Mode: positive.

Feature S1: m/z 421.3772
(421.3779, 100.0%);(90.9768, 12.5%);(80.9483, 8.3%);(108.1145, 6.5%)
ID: Composition C24H50N2NaO2+; not identified further. Another ion of the same compound would help confirm this. Retention 5.5 min.

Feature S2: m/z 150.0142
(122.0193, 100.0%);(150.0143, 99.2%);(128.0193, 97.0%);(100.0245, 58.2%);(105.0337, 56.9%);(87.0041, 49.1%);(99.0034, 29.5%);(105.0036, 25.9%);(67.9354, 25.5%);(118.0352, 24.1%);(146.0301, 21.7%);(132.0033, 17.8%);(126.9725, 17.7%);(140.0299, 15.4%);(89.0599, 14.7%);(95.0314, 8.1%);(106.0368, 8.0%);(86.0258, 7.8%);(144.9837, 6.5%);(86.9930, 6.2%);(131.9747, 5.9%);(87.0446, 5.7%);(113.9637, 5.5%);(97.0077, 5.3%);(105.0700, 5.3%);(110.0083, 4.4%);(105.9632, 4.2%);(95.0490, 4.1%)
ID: Losses from the precursor: H2O to 132.0033, CO to 122.0193. No confident formula. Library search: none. Retention 5.4 min.

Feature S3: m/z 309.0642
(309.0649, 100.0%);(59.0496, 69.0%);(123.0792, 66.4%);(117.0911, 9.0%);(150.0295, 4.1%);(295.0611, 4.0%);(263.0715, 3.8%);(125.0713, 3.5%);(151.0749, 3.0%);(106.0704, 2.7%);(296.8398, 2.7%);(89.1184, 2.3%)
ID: Tentative formulas, best first: C12H13N4O4S+ (score 0.36, explains 91%); C13H14N2O5P+ (score 0.34, explains 86%). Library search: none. Retention 3.5 min.

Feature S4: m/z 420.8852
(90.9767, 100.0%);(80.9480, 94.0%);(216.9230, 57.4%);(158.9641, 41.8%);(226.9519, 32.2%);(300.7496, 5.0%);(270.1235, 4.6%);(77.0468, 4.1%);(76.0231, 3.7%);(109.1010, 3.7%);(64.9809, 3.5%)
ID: Reads as inorganic or metal-containing ion. Retention 8.1 min.

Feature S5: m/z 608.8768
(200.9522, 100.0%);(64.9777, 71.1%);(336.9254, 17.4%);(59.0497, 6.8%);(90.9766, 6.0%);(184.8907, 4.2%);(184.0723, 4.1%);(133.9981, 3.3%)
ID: Reads as inorganic or metal-containing ion. Retention 8.1 min.

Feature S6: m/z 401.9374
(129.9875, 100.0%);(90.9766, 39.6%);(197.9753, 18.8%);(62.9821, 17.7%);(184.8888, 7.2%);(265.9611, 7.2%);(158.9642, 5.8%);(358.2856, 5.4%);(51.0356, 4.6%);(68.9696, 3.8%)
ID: Reads as inorganic or metal-containing ion. Retention 8.2 min.

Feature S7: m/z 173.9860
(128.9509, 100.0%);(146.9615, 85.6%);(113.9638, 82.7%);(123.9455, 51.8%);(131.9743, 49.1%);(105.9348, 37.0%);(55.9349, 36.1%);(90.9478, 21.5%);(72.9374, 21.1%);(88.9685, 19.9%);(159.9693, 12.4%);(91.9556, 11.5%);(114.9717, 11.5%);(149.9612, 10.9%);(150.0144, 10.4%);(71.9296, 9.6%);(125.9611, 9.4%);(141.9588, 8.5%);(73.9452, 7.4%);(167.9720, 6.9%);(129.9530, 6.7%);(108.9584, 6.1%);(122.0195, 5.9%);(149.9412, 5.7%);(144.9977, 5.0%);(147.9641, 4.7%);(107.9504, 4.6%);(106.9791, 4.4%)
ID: Reads as inorganic or metal-containing ion. Retention 0.3 min.

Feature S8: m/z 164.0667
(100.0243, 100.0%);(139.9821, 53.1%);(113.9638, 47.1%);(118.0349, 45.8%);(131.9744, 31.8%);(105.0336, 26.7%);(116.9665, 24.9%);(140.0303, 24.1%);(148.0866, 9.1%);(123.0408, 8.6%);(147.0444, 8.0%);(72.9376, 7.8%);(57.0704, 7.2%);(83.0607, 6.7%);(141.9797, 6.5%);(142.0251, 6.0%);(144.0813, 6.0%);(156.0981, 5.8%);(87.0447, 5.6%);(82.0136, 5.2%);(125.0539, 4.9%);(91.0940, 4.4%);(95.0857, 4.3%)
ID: No confident formula. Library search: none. Retention 6.0 min.

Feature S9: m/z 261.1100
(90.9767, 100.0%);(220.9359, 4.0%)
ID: Reads as inorganic or metal-containing ion. Retention 7.2 min.

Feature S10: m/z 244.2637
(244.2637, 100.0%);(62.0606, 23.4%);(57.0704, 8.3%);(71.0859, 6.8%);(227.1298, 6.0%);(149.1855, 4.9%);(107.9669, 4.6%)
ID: Likely formula C15H33NO ([M+H]+, ion C15H34NO+). This scan alone may not settle the call. Retention 5.2 min.
Peak assignments: 57.0704: C4H9+ | 62.0606: C2H8NO+ | 71.0859: C5H11+ | 244.2637: precursor
Structure candidates for C15H33NO [M+H]+, most likely first: 2-(tridecan-2-ylamino)ethanol, CCCCCCCCCCCC(C)NCCO, p=0.14 | none of these, p=0.86

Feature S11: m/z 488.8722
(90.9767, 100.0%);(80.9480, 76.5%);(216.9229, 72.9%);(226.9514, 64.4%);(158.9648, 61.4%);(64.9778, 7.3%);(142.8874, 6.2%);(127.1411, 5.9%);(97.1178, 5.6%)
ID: Reads as inorganic or metal-containing ion. Retention 7.9 min.

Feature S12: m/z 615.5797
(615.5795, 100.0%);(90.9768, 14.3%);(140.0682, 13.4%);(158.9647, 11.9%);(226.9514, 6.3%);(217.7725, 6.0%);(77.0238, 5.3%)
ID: Reads as inorganic or metal-containing ion. Retention 8.6 min.

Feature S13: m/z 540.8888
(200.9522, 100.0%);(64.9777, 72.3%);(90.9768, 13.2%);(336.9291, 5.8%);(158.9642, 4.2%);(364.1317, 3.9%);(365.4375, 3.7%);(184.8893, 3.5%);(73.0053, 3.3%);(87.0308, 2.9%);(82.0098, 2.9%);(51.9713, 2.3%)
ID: Reads as inorganic or metal-containing ion. Retention 8.0 min.

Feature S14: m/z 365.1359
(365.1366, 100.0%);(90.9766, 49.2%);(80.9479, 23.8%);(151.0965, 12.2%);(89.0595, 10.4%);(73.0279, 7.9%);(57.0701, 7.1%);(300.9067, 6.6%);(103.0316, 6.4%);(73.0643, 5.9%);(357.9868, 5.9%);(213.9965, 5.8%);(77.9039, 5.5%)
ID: No confident formula. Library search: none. Retention 7.9 min.

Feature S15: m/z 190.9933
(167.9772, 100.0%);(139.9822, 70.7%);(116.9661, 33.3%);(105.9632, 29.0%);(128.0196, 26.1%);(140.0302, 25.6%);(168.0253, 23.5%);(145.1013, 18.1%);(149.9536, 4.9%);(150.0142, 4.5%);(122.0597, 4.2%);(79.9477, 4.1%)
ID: Reads as inorganic or metal-containing ion. Retention 4.9 min.

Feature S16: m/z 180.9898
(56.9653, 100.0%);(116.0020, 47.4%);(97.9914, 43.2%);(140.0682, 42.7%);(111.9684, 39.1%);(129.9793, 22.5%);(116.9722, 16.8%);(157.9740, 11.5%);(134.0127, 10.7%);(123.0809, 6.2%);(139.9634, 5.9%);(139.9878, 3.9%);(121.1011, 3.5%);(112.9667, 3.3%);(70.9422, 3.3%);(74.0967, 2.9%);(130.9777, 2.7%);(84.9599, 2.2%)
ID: Reads as inorganic or metal-containing ion. Retention 5.3 min.

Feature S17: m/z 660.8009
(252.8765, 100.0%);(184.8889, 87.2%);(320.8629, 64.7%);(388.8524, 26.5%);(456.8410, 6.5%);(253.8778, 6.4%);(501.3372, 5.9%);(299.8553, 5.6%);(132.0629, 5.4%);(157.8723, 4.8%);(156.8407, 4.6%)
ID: Reads as inorganic or metal-containing ion. Retention 8.9 min.

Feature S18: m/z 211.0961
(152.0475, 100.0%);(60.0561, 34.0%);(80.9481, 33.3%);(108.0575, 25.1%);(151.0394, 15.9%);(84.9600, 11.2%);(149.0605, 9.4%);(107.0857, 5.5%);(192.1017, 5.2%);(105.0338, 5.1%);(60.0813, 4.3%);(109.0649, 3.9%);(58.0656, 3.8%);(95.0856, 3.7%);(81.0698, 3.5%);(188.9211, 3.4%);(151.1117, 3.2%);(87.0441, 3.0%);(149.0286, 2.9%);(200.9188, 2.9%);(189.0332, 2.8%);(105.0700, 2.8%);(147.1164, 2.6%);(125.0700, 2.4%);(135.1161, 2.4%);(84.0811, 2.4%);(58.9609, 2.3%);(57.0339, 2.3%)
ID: Ion formula probably C11H15O4+. Retention 0.2 min.
Peak assignments: 105.0338: C7H5O+ | 107.0857: C8H11+ | 149.0605: C9H9O2+ (C2H6O2 lost) | 151.0394: C8H7O3+ (C3H8O lost)

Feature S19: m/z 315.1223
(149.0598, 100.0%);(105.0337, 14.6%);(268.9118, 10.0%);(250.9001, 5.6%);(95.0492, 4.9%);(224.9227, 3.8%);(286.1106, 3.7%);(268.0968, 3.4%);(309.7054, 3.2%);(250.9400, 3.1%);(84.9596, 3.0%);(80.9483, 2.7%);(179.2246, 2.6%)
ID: Likely Diethylene glycol dibenzoate, O=C(OCCOCCOC(=O)c1ccccc1)c1ccccc1 (C18H18O5, [M+H]+). Likely class: Benzene and substituted derivatives. Retention 6.7 min.
Peak assignments: 95.0492: C6H7O+ | 105.0337: C7H5O+ benzoyl | 149.0598: C9H9O2+ (*CCOC(=O)c1ccccc1)
Structure candidates for C18H18O5 [M+H]+, most likely first: Diethylene glycol dibenzoate, O=C(OCCOCCOC(=O)c1ccccc1)c1ccccc1, p=0.84 | none of these, p=0.16

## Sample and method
Sample: blank or medium control
